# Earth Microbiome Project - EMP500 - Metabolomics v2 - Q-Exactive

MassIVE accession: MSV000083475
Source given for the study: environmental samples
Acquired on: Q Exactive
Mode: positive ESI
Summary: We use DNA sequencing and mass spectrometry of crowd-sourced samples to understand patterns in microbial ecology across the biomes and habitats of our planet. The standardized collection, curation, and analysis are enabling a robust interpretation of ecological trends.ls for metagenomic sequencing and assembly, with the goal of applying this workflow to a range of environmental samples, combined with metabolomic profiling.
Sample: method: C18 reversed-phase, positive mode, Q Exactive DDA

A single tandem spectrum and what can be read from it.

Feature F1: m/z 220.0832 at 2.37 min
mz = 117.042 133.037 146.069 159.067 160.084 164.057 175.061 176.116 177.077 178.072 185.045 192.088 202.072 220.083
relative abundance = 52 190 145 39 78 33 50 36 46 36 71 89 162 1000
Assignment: Ion formula C9H10N5O2+; adduct and structure open.
